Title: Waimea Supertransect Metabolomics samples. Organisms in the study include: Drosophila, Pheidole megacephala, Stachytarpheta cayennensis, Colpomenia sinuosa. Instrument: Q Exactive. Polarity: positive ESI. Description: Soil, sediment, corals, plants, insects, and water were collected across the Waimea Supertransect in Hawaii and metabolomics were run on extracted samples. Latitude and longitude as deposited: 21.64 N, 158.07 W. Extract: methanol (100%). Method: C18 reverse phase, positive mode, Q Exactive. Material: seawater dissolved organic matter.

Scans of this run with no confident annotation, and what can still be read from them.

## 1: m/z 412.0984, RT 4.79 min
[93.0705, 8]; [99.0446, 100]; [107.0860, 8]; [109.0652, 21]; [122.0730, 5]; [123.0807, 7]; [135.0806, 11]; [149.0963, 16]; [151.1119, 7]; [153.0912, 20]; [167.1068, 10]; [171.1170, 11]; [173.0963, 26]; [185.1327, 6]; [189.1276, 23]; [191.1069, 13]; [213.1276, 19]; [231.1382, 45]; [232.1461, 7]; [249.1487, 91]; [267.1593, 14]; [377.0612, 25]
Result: Mass differences fit H2O + NH3 to 377.0612. Small ions: 171.1170 C13H15+, 123.0807 C8H11O+, 109.0652 C7H9O+, 107.0860 C8H11+, 99.0446 C5H7O2+, 93.0705 C7H9+. Tentative formulas, best first: C19H23ClNO5S+ (100% of fragment height). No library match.

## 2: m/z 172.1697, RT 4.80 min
[116.1074, 21] C6H14NO+ (loss of C4H8); [130.1593, 21] C8H20N+ (loss of C2H2O); [172.1698, 100] C10H22NO+ (precursor)
Result: Ion C10H22NO+, likely [M+H]+ of C10H21NO; structure open. Likely class: Carboxylic acids and derivatives.
Structure candidates for C10H21NO [M+H]+, most likely first: N,N-Dibutylacetamide, CCCCN(CCCC)C(C)=O: 0.39; not listed: 0.61

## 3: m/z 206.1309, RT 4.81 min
[79.0552, 6] C6H7+; [81.0707, 13] C6H9+; [83.0498, 6] C5H7O+; [83.0862, 11] C6H11+; [86.0608, 10] C4H8NO+; [88.0763, 5] C4H10NO+; [93.0705, 13] C7H9+; [95.0862, 13] C7H11+; [97.0655, 22] C6H9O+; [100.0763, 38] C5H10NO+; [105.0704, 20]; [107.0859, 22] C8H11+ (loss of C2H10ClNO); [109.1016, 12] C8H13+ (loss of C2H8ClNO); [111.0808, 10] C7H11O+ (loss of C3H10ClN); [111.1174, 14] C8H15+ (loss of C2H6ClNO); [114.0920, 13] C6H12NO+ (loss of C4H9Cl); [133.0650, 22]; [135.1171, 42]; [148.0872, 5]; [153.1276, 27]; [170.1542, 18] C10H20NO+ (loss of HCl); [206.1311, 100] C10H21ClNO+ (precursor)
Result: Best ion formula, uncertain: C10H21ClNO+.

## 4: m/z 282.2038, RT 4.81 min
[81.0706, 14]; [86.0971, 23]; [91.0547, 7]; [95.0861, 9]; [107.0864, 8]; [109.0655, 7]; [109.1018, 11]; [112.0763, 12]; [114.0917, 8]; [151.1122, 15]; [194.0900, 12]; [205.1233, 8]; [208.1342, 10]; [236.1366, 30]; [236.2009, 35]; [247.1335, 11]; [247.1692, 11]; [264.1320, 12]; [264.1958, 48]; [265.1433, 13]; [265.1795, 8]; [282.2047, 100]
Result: Small ions: 114.0917 C6H12NO+, 86.0971 C5H12N+, 81.0706 C6H9+. Possible markers: 86.0971 (leucine or isoleucine immonium). Formula: undetermined. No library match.

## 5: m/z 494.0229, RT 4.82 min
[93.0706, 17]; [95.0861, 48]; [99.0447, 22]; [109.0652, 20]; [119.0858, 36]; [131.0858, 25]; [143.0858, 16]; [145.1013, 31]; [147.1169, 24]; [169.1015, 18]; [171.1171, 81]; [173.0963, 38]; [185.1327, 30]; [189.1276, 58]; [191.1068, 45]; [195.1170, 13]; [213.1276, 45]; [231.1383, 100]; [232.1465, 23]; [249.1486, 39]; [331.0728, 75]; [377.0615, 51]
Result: Small ions: 171.1171 C13H15+, 169.1015 C13H13+, 147.1169 C11H15+, 145.1013 C11H13+, 143.0858 C11H11+, 131.0858 C10H11+, 119.0858 C9H11+, 109.0652 C7H9O+, 99.0447 C5H7O2+, 95.0861 C7H11+, 93.0706 C7H9+. Formula: undetermined. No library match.

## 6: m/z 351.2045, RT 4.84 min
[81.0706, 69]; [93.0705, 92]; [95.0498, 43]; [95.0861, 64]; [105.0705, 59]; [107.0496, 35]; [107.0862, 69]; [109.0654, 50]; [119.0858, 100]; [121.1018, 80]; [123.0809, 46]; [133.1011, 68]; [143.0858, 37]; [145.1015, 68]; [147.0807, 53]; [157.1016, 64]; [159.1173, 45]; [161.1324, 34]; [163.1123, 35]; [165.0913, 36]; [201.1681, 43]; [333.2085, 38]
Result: Small ions: 163.1123 C11H15O+, 159.1173 C12H15+, 157.1016 C12H13+, 145.1015 C11H13+, 143.0858 C11H11+, 133.1011 C10H13+, 123.0809 C8H11O+, 121.1018 C9H13+, 119.0858 C9H11+, 109.0654 C7H9O+, 107.0862 C8H11+, 107.0496 C7H7O+, 105.0705 C8H9+, 95.0861 C7H11+, 95.0498 C6H7O+, 93.0705 C7H9+, 81.0706 C6H9+. Formula: undetermined. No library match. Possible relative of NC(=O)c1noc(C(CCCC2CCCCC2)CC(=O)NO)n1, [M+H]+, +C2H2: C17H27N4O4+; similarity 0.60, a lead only.

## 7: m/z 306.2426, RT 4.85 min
[93.0706, 4] C7H9+; [95.0864, 4] C7H11+; [107.0861, 6] C8H11+; [119.0859, 8] C9H11+; [121.0648, 4]; [129.0185, 28]; [130.0218, 14]; [130.1593, 36] C8H20N+; [135.0809, 5] C9H11O+; [137.0964, 4] C9H13O+; [139.0029, 7]; [140.0060, 6]; [157.0135, 9]; [158.0166, 8]; [163.1116, 4] C11H15O+; [177.1276, 100] C12H17O+; [178.1229, 6] C11H16NO+; [185.0812, 5]; [186.0845, 7]; [261.2217, 15] C18H29O+ (loss of CH3NO); [271.2052, 4]; [289.2164, 61] C19H29O2+ (loss of NH3)
Result: Best ion formula, uncertain: C19H32NO2+. Another ion of the same compound would help confirm this.

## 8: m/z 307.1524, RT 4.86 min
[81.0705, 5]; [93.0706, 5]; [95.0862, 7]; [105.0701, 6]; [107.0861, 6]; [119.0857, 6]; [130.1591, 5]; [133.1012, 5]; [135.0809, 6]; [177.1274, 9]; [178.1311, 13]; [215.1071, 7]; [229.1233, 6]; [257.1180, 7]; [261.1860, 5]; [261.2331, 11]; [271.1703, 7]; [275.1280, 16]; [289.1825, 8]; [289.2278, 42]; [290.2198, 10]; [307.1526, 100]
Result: Best ion formula, uncertain: C15H24NaO5+. Another ion of the same compound would help confirm this.
